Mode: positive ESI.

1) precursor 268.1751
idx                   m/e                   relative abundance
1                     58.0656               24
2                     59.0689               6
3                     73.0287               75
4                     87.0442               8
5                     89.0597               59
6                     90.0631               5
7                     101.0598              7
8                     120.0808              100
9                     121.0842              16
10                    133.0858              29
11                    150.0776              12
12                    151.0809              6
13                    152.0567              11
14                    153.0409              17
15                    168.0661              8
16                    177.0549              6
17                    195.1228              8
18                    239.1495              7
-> Best ion formula, uncertain: C11H26NO6+. This spectrum alone may not be enough to confirm it. Estimated probability 0.73. Retention time: 0.5 min.
Assigned peaks: 73.0287 C3H5O2+; 87.0442 C4H7O2+; 89.0597 C4H9O2+; 101.0598 C5H9O2+; 133.0858 C6H13O3+; 195.1228 C8H19O5+ loss of C3H7NO; 239.1495 C10H23O6+ loss of CH3N

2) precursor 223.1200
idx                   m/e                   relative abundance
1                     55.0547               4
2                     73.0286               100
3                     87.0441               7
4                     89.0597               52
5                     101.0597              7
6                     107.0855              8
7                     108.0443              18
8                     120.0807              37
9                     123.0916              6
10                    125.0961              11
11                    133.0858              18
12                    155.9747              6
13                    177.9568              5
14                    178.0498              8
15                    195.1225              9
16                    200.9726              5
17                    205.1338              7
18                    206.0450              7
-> By mass alone: 123.0916 C7H11N2+, 120.0807 C8H10N+, 107.0855 C8H11+, 89.0597 C4H9O2+, 87.0441 C4H7O2+, 73.0286 C3H5O2+. Often a marker: 120.0807 (phenylalanine immonium), 89.0597 (polyethylene glycol unit); isomers are possible. No formula scored well. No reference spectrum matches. Retention time: 0.5 min.

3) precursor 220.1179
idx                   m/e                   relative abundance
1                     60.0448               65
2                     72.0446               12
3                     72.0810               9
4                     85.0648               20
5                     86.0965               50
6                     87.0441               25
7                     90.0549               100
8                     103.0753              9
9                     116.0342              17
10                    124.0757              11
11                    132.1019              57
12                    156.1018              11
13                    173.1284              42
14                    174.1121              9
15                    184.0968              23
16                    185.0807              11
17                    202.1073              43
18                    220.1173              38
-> [M+H]+ of C9H17NO5, probably pantothenic acid, CC(C)(CO)C(O)C(=O)NCCC(=O)O. Estimated probability 0.82. Retention time: 0.5 min.
Assigned peaks: 60.0448 C2H6NO+; 72.0446 C3H6NO+; 72.0810 C4H10N+; 85.0648 C5H9O+; 86.0965 C5H12N+; 87.0441 C4H7O2+; 90.0549 C3H8NO2+; 103.0753 C5H11O2+ (*C(O)C(C)(C)CO); 116.0342 C4H6NO3+ (*C(=O)NCCC(=O)O); 124.0757 C7H10NO+ loss of C2H8O4; 132.1019 C6H14NO2+ loss of C3H4O3; 156.1018 C8H14NO2+ loss of CH2O2 + H2O; 174.1121 C8H16NO3+ loss of CH2O2; 184.0968 C9H14NO3+ loss of 2 H2O; 185.0807 C9H13O4+ loss of H2O + NH3; 202.1073 C9H16NO4+ loss of H2O; 220.1173 precursor
Chance of each structure for C9H17NO5 [M+H]+: 0.82 pantothenic acid, CC(C)(CO)C(O)C(=O)NCCC(=O)O; 0.18 none of these

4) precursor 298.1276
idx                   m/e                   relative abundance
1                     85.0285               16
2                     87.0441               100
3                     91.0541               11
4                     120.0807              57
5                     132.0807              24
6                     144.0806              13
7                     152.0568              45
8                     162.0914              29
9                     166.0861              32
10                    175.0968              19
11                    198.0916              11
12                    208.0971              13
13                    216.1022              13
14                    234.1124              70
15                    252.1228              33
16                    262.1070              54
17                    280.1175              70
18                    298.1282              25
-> C14H20NO6+; most likely C14H19NO6 as [M+H]+. No structure assigned. A better scan would help confirm this. Estimated probability 0.89. Retention time: 0.5 min.
Assigned peaks: 85.0285 C4H5O2+; 87.0441 C4H7O2+; 91.0541 C7H7+; 120.0807 C8H10N+; 132.0807 C9H10N+; 144.0806 C10H10N+; 162.0914 C10H12NO+; 166.0861 C9H12NO2+; 175.0968 C8H15O4+; 198.0916 C13H12NO+; 208.0971 C11H14NO3+ loss of C3H6O3; 216.1022 C13H14NO2+ loss of CH6O4; 234.1124 C13H16NO3+ loss of CH2O2 + H2O; 252.1228 C13H18NO4+ loss of CH2O2; 262.1070 C14H16NO4+ loss of 2 H2O; 280.1175 C14H18NO5+ loss of H2O; 298.1282 precursor
Chance of each structure for C14H19NO6 [M+H]+: 0.16 O=C(O)C(Cc1ccccc1)NCC(=O)C(O)C(O)CO; 0.12 O=C(O)C(Cc1ccccc1)NCC1(O)OCC(O)C1O; 0.72 none of these

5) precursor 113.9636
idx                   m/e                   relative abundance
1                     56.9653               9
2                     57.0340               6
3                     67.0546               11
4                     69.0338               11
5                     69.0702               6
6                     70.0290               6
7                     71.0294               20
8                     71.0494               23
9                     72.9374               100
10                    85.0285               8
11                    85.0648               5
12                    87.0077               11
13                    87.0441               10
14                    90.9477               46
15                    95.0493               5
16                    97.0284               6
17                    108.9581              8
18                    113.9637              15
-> Probably not a sample metabolite as such: iron adduct ion, FeC2H4NO+. Estimated probability 0.97. Retention time: 0.5 min.

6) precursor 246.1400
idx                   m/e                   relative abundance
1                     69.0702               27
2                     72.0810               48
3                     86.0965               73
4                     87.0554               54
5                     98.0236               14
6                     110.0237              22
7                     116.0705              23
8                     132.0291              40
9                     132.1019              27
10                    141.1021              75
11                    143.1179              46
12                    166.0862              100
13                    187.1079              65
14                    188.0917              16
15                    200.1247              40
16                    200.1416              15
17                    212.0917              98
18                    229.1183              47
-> By mass alone: 87.0554 C3H7N2O+. No formula scored well. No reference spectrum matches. Retention time: 0.5 min.

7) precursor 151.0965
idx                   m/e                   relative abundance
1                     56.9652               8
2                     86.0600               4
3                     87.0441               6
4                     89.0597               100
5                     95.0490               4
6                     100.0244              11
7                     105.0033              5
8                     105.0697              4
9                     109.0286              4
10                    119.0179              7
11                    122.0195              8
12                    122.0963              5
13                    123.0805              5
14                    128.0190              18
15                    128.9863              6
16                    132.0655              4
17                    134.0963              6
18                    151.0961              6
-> C6H15O4+; most likely C6H14O4 as [M+H]+. No structure assigned. Estimated probability 0.83. Retention time: 0.5 min.
Assigned peaks: 87.0441 C4H7O2+ loss of C2H8O2; 89.0597 C4H9O2+ loss of C2H6O2; 151.0961 precursor
Chance of each structure for C6H14O4 [M+H]+: 0.47 Triethylene glycol, OCCOCCOCCO; 0.04 1,4-dimethoxybutane-2,3-diol, COCC(O)C(O)COC; 0.49 none of these

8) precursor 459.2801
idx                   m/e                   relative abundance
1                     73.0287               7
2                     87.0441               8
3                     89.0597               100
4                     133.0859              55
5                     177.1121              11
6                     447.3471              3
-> Tentatively decaethylene glycol, OCCOCCOCCOCCOCCOCCOCCOCCOCCOCCO (C20H42O11, [M+H]+). Likely class: Organooxygen compounds. Estimated probability 0.67. Retention time: 0.5 min.
Assigned peaks: 73.0287 C3H5O2+; 87.0441 C4H7O2+; 89.0597 C4H9O2+; 133.0859 C6H13O3+; 177.1121 C8H17O4+
Chance of each structure for C20H42O11 [M+H]+: 0.67 decaethylene glycol, OCCOCCOCCOCCOCCOCCOCCOCCOCCOCCO; 0.33 none of these

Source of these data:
Source given for the study: environmental samples
Acquired on: Q Exactive
Preparation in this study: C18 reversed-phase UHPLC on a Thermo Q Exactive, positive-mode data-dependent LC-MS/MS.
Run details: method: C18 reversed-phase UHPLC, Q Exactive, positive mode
Data set: EMP 500 Metabolomics
